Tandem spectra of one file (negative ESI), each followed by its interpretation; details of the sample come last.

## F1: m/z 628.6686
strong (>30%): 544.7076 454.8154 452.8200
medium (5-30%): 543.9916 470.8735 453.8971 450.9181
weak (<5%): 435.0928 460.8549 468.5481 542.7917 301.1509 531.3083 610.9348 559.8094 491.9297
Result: Reads as inorganic or metal-containing ion. (p = 0.65). Observed at 648 s. Energy setting: 35.

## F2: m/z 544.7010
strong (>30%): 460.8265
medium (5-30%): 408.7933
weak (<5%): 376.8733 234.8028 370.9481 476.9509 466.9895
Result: Reads as inorganic or metal-containing ion. (p = 0.65). Observed at 662 s. Energy setting: 35.

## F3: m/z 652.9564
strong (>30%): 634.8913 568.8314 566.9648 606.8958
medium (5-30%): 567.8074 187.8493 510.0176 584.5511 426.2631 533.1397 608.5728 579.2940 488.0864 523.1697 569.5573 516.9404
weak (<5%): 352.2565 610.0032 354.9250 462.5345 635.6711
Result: Reads as inorganic or metal-containing ion. (p = 0.65). Observed at 687 s. Energy setting: 35.

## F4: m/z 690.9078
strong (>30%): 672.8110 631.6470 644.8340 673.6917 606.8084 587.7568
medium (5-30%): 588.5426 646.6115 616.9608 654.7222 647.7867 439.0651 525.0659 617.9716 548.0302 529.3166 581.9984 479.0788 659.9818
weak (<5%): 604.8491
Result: Reads as inorganic or metal-containing ion. (p = 0.65). Observed at 688 s. Energy setting: 35.

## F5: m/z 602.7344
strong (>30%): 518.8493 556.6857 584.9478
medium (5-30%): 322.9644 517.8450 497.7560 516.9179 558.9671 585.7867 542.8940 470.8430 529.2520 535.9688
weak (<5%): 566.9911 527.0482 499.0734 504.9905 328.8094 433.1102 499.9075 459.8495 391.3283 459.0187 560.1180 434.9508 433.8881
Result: Reads as inorganic or metal-containing ion. (p = 0.65) The spectrum may be mixed. Observed at 689 s. Energy setting: 35.

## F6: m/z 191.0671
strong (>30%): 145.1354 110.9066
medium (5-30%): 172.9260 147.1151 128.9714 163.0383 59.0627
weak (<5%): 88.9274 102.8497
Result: Best ion formula, uncertain: C6H11N2O5-. This ion alone may not settle the call. Some main peaks are unassigned, so the spectrum may be mixed. The spectrum may be mixed. Observed at 711 s. Energy setting: 35.

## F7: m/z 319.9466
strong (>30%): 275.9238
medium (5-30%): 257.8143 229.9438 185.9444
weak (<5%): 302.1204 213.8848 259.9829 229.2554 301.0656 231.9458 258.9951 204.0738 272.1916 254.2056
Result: Reads as inorganic or metal-containing ion. (p = 0.65). Observed at 988 s. Energy setting: 35.

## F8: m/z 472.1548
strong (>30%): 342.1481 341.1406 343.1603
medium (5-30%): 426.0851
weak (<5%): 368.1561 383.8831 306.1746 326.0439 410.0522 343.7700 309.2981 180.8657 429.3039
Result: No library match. Candidate ion formulas, none certain: C23H26N3O6S- (74% of fragment height). If right, neutral C23H27N3O6S, [M-H]-. The spectrum may be mixed. Observed at 1082 s. Energy setting: 35.

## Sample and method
Listed for the study as a whole: Petroselinum crispum, blank sample
Instrument: LTQ-FT (Thermo Fisher Scientific)
Sample metadata: organism: Petroselinum crispum; cultivar: Paramount; tissue: root
Data set: LC-MS analysis of parsley
